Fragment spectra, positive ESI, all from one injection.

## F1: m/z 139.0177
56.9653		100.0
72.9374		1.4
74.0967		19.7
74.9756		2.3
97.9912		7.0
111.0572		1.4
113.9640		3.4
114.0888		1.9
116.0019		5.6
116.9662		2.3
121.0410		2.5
Likely inorganic or metal-containing ion. It comes off at 292 s.

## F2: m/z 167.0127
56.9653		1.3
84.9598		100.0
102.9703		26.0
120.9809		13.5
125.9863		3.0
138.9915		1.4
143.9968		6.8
Likely inorganic or metal-containing ion. It comes off at 302 s.

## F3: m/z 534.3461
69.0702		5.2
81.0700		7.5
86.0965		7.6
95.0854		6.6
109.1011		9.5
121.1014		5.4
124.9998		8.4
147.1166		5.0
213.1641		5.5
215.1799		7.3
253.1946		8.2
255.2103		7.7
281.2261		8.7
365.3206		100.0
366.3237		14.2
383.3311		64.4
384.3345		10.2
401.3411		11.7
The ion is C27H52NO7S+. A better scan would help confirm this. It comes off at 307 s.

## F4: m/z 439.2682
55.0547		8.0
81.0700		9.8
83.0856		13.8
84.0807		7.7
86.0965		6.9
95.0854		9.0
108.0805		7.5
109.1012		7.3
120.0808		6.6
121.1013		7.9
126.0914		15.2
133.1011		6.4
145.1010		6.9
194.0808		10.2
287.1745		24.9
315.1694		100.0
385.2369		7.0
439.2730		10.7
Small ions: 145.1010 C11H13+, 133.1011 C10H13+, 126.0914 C7H12NO+, 121.1013 C9H13+, 120.0808 C8H10N+, 109.1012 C8H13+, 108.0805 C7H10N+, 95.0854 C7H11+, 86.0965 C5H12N+, 84.0807 C5H10N+, 83.0856 C6H11+, 81.0700 C6H9+, 55.0547 C4H7+. No confident formula. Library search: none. It comes off at 280 s.

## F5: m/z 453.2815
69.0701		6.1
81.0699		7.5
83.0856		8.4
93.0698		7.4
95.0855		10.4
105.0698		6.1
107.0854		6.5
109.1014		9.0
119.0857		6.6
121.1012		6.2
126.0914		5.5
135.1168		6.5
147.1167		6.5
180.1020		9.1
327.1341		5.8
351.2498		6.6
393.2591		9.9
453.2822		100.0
Neutral losses: C2H4O2 to 393.2591. Small ions: 147.1167 C11H15+, 135.1168 C10H15+, 121.1012 C9H13+, 119.0857 C9H11+, 109.1014 C8H13+, 107.0854 C8H11+, 105.0698 C8H9+, 95.0855 C7H11+, 93.0698 C7H9+, 83.0856 C6H11+, 81.0699 C6H9+, 69.0701 C5H9+. No confident formula. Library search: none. It comes off at 279 s.

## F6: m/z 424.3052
81.0699		4.3 [C6H9+]
121.1011		5.3 [C9H13+]
123.0804		4.4 [C8H11O+]
125.0960		11.2 [C8H13O+]
135.0803		7.2 [C9H11O+]
145.1011		19.3 [C11H13+]
147.1167		7.5 [C11H15+]
227.1430		8.3 [C16H19O+]
231.1740		5.7 [C16H23O+]
239.1431		4.5
245.1532		19.3
271.1690		10.3
335.2362		22.3 [C24H31O+ (loss of H11NO4)]
353.2474		100.0 [C24H33O2+ (loss of H9NO3)]
354.2509		12.9
371.2580		79.9 [C24H35O3+ (loss of 2 H2O + NH3)]
372.2611		9.5
389.2685		23.1 [C24H37O4+ (loss of H2O + NH3)]
Likely CC(CCC(=O)O)C1CCC2C3C(=O)C(O)C4CC(O)CCC4(C)C3CCC12C or a close isomer (C24H38O5, [M+NH4]+). It comes off at 289 s.
Ranked candidates for C24H38O5 [M+NH4]+: CC(CCC(=O)O)C1CCC2C3C(=O)C(O)C4CC(O)CCC4(C)C3CCC12C (11%); something else (89%)

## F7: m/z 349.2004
81.0700		21.4 [C6H9+]
95.0855		24.5 [C7H11+]
107.0856		31.3 [C8H11+]
121.1011		21.6 [C9H13+]
145.1009		26.2 [C11H13+]
148.0757		24.1
164.1070		23.4
173.0966		31.4 [C12H13O+]
175.1116		26.3 [C12H15O+]
206.1179		22.2
212.2009		21.2
213.2043		50.6
267.1747		28.5 [C19H23O+ (loss of CH6O4)]
285.1851		75.0 [C19H25O2+ (loss of CH2O2 + H2O)]
298.1301		21.4
303.1953		23.5 [C19H27O3+ (loss of CH2O2)]
313.1801		45.1 [C20H25O3+ (loss of 2 H2O)]
349.1990		100.0 [precursor]
Likely formula C20H28O5 ([M+H]+, ion C20H29O5+). It comes off at 293 s.

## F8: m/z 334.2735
55.0548		0.7
57.0704		1.0 [C4H9+]
67.0546		0.6
69.0702		1.8 [C5H9+]
71.0858		0.8
80.0496		22.8 [C5H6N+]
81.0336		0.8
81.0530		0.5
81.0699		1.0 [C6H9+]
83.0858		1.1 [C6H11+]
93.0699		0.7
95.0853		1.2 [C7H11+]
97.1012		0.7
107.0855		0.6
121.1011		0.7
135.1167		0.6
334.2739		100.0 [precursor]
Likely 16-pyridin-1-ium-1-ylhexadecanoic acid, O=C(O)CCCCCCCCCCCCCCC[n+]1ccccc1 or a close isomer (C21H36NO2, [M]+). It comes off at 300 s.
Ranked candidates for C21H36NO2 [M]+: 16-pyridin-1-ium-1-ylhexadecanoic acid, O=C(O)CCCCCCCCCCCCCCC[n+]1ccccc1 (72%); something else (28%)

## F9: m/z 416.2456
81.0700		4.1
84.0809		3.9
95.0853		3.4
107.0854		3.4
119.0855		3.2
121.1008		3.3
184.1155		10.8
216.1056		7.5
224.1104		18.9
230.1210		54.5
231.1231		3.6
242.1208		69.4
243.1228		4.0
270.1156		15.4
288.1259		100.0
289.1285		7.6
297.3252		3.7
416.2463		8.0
Ranked ion formulas (unconfirmed): C21H38NO5S+ 0.60. Top candidate: [M+H]+ of C21H37NO5S. Under C21H38NO5S+: assigned ions: 288.1259 C13H22NO4S+, 270.1156 C13H20NO3S+, 242.1208 C12H20NO2S+, 230.1210 C11H20NO2S+, 224.1104 C12H18NOS+, 216.1056 C10H18NO2S+, 184.1155 C10H18NS+, 81.0700 C6H9+. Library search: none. It comes off at 277 s.

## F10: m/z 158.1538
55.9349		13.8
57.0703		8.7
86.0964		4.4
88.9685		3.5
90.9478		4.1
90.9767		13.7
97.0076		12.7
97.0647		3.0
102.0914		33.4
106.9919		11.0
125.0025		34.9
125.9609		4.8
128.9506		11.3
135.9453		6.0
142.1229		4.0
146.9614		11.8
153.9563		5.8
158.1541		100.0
Likely formula C9H19NO ([M+H]+, ion C9H20NO+). It comes off at 303 s.

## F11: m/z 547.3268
55.0548		1.9
83.0856		3.2
126.0913		2.9
180.1021		2.6
243.1498		1.3
255.1490		75.5 [C16H19N2O+]
256.1523		5.8
257.1654		1.3
271.1440		4.5 [C16H19N2O2+]
362.2229		3.4
404.2339		1.1
422.2440		100.0 [C25H32N3O3+]
423.2470		12.0
547.3267		32.6 [precursor]
Likely formula C32H42N4O4 ([M+H]+, ion C32H43N4O4+). Likely class: Tetrapyrroles and derivatives. It comes off at 291 s.

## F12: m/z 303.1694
81.0700		1.8
124.0757		7.3 [C7H10NO+]
134.0960		1.8
138.0914		1.9
148.0757		5.3 [C9H10NO+]
166.0863		12.6 [C9H12NO2+]
180.1018		19.7 [C10H14NO2+]
215.1181		2.2
226.1234		1.8
228.1251		2.6
229.1335		1.8
230.1414		4.3
243.1490		83.3 [C15H19N2O+ (loss of C2H4O2)]
244.1527		7.0
267.1490		2.3
285.1593		4.4 [C17H21N2O2+ (loss of H2O)]
287.1383		1.7
303.1695		100.0 [precursor]
Tentatively CCC1=C(C)C(=O)NC1=Cc1[nH]c(C)c(CCC(=O)O)c1C or a related isomer (C17H22N2O3, [M+H]+). It comes off at 274 s.
Ranked candidates for C17H22N2O3 [M+H]+: CCC1=C(C)C(=O)NC1=Cc1[nH]c(C)c(CCC(=O)O)c1C (29%); CCC1=C(CC)C(=Cc2[nH]cc(CCC(=O)O)c2C)NC1=O (5%); CCC1=C(C)C(=O)NC1=Cc1cc(C)c(CCCC(=O)O)[nH]1 (4%); something else (62%)

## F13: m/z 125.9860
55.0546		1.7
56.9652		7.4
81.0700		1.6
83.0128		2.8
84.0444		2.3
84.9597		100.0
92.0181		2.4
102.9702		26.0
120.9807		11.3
Likely calcium adduct ion: CaC3H4NO2+. It comes off at 284 s.

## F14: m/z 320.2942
55.0547		3.5 [C4H7+]
67.0545		1.6 [C5H7+]
69.0701		4.0 [C5H9+]
80.0496		16.5 [C5H6N+]
81.0334		1.7 [C5H5O+]
81.0699		3.8 [C6H9+]
93.0697		3.7 [C7H9+]
95.0854		4.5 [C7H11+]
105.0700		1.6 [C8H9+]
107.0854		4.0 [C8H11+]
109.1011		4.8 [C8H13+]
119.0853		1.9 [C9H11+]
133.1013		1.6 [C10H13+]
147.1169		1.7 [C11H15+]
180.1013		4.0
183.1160		1.9
201.1264		1.8
320.2944		100.0 [precursor]
Tentative composition C21H38NO+. It comes off at 304 s.
Ranked candidates for C21H37NO [M+H]+: CN(C)C1CCC2C3CCC4CC(O)CCC4(C)C3CCC21C (14%); Funtumidine, CC(O)C1CCC2C3CCC4CC(N)CCC4(C)C3CCC12C (7%); CC(N)C1CCC2C3CCC4CCCCC4(C)C3C(O)CC12C (5%); something else (74%)

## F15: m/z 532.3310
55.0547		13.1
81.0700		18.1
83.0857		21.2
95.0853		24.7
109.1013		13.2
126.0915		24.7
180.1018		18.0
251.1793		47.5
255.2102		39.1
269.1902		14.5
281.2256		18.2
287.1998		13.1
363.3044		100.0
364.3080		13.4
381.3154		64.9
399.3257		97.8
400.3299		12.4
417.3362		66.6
Tentative composition C27H50NO7S+. It comes off at 288 s.

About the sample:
Source: Homo sapiens
Mass spectrometer: Q Exactive
Study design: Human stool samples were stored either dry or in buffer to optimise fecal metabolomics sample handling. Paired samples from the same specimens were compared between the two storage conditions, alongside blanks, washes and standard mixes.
Run details: material: stool; treatment: stored dry (no buffer); method: C18 RP UHPLC positive, Q Exactive
Study: Neurogerm Core buffer-stored samples.
Repository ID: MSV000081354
